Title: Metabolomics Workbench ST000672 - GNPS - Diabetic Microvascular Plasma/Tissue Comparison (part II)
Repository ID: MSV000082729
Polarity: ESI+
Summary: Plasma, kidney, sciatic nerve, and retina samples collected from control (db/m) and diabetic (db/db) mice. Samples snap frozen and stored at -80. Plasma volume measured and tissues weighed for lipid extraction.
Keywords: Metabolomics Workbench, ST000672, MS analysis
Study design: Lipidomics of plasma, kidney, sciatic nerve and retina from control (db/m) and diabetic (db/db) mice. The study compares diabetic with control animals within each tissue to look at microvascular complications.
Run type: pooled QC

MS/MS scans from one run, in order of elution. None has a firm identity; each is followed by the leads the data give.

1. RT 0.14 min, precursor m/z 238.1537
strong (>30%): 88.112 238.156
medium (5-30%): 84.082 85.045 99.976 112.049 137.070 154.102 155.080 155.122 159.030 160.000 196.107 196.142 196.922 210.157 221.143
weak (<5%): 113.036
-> Neutral losses: C3H6 to 196.107. By mass alone: 88.112 C5H14N+.

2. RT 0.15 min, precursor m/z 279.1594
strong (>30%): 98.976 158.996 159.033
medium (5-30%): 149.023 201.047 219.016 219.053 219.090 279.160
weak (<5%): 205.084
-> Likely calcium adduct ion: CaC10H27N2O4+. Estimated probability 0.73.

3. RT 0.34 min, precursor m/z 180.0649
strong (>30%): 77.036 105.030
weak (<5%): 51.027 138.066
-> Ion formula probably C9H10NO3+. A better scan would help confirm this. Some main peaks are unassigned, so the spectrum may be mixed.

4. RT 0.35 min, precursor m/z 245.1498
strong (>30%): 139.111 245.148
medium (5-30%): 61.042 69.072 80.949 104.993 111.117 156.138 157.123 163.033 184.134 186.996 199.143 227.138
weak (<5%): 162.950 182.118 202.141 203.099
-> By mass alone: 111.117 C8H15+.

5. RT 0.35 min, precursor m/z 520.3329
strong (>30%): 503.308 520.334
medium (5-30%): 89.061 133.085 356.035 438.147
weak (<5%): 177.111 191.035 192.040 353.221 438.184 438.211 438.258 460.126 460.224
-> Likely undecaethylene glycol, OCCOCCOCCOCCOCCOCCOCCOCCOCCOCCOCCO (C22H46O12, [M+NH4]+). A better scan would help confirm this. Estimated probability 0.79.
Peak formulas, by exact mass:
191.035 C10H7O4+
503.308 C22H47O12+ (NH3 lost)
520.334 C22H50NO12+ precursor
Chance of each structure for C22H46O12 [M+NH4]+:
0.79 undecaethylene glycol, OCCOCCOCCOCCOCCOCCOCCOCCOCCOCCOCCO
0.21 other

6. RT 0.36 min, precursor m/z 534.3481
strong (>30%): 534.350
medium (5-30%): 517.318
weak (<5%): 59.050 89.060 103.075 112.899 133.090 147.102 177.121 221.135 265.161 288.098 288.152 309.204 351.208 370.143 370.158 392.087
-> Composition C23H52NO12+; not identified further. A better scan would help confirm this.

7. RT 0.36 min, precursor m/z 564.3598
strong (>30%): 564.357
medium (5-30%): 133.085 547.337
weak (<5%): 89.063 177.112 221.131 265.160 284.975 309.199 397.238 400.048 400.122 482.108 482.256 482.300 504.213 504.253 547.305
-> Tentatively dodecaethylene glycol, OCCOCCOCCOCCOCCOCCOCCOCCOCCOCCOCCOCCO (C24H50O13, [M+NH4]+). A better scan would help confirm this. Estimated probability 0.59.
Peak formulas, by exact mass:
177.112 C8H17O4+
265.160 C19H21O+
482.300 C22H44NO10+ (C2H10O3 lost)
547.337 C24H51O13+ (NH3 lost)
564.357 C24H54NO13+ precursor
Chance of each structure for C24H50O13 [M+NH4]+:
0.59 dodecaethylene glycol, OCCOCCOCCOCCOCCOCCOCCOCCOCCOCCOCCOCCO
0.41 other

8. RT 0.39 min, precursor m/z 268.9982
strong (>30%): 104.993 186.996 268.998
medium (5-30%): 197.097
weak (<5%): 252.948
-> Likely salt cluster ion: C6H9O6Na4+. A better scan would help confirm this. Estimated probability 0.94.

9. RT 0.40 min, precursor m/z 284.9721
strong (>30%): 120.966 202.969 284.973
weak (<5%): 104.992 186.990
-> Likely inorganic or metal-containing ion. Estimated probability 0.80.

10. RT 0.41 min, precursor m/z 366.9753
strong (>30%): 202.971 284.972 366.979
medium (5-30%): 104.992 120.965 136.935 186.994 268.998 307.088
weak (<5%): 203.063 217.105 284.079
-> Likely inorganic or metal-containing ion. Estimated probability 0.80.

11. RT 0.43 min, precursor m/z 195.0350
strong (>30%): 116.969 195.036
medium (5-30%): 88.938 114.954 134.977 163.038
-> Likely inorganic or metal-containing ion. Estimated probability 0.80.

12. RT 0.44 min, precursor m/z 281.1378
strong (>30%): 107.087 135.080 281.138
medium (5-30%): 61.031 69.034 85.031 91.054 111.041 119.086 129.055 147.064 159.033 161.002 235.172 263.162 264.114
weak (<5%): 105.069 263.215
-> Neutral losses: C6H10O4 to 135.080, C6H10O5 to 119.086. By mass alone: 119.086 C9H11+, 107.087 C8H11+, 91.054 C7H7+, 69.034 C4H5O+.

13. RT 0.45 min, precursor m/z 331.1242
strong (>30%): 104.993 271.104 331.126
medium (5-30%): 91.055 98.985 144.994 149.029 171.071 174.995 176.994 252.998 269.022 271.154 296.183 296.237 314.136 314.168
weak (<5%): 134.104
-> Neutral losses: C2H4O2 to 271.104. By mass alone: 91.055 C7H7+.

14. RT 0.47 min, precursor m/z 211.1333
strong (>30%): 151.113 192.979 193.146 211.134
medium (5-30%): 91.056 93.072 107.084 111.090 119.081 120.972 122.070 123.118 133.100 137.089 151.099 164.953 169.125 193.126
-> C12H19O3+; most likely C12H18O3 as [M+H]+. No structure assigned.

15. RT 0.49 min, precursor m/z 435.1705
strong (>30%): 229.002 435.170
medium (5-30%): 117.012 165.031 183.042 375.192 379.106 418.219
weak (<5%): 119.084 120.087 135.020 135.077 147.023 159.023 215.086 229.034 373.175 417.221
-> Ion formula probably C19H33O7P2+.

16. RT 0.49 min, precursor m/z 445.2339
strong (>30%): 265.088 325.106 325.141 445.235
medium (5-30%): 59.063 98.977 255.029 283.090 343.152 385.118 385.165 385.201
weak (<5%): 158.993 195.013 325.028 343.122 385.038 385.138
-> Composition C24H33N2O6+; not identified further. This ion alone may not settle the call.

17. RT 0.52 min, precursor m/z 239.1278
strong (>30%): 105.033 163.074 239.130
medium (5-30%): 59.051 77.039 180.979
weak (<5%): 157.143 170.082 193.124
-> Composition C13H19O4+; not identified further. A better scan would help confirm this.

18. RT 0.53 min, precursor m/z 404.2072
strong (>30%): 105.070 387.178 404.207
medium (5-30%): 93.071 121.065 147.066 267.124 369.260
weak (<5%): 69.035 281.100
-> C22H30NO6+; most likely C22H26O6 as [M+NH4]+. No structure assigned.

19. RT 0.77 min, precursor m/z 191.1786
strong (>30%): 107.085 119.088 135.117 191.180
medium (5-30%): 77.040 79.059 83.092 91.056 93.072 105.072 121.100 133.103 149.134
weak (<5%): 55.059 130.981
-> Ion formula probably C14H23+. A better scan would help confirm this.

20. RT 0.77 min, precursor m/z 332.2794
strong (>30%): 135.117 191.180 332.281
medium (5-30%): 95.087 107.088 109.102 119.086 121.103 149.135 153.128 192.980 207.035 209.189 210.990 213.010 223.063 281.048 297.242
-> Ion formula probably C18H38NO4+. This spectrum alone may not be enough to confirm it. Some main peaks are unassigned, so the spectrum may be mixed.

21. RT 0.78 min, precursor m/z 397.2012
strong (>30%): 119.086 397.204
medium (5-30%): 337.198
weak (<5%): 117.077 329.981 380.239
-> Composition C24H29O5+; not identified further. A better scan would help confirm this. Estimated probability 0.96.
Peak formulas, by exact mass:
119.086 C9H11+
397.204 C24H29O5+ precursor

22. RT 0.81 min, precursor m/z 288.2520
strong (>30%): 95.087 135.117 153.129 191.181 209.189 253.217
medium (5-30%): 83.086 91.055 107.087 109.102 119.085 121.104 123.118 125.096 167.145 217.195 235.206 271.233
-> Ranked ion formulas (unconfirmed): C16H34NO3+ 0.77. If right, neutral C16H33NO3, [M+H]+. If C16H34NO3+: main product ions: 253.217 C16H29O2+, 235.206 C16H27O+, 217.195 C16H25+, 191.181 C14H23+, 153.129 C10H17O+, 135.117 C10H15+, 125.096 C8H13O+, 123.118 C9H15+, 109.102 C8H13+, 107.087 C8H11+, 95.087 C7H11+, 91.055 C7H7+, 83.086 C6H11+.

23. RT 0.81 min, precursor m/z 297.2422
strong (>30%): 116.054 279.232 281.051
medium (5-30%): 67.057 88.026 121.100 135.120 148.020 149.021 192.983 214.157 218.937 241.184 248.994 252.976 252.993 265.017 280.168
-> Ion formula probably C18H33O3+. Some main peaks are unassigned, so the spectrum may be mixed.

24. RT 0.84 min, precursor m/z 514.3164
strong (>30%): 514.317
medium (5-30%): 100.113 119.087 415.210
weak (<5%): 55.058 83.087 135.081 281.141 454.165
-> By mass alone: 119.087 C9H11+, 100.113 C6H14N+, 83.087 C6H11+. Ranked ion formulas (unconfirmed): C23H49NO9P+ 0.18.

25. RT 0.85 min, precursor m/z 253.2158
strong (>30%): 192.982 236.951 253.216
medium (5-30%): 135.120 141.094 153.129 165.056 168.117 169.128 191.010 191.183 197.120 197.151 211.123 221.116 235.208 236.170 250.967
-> Ion formula probably C16H29O2+. A better scan would help confirm this.
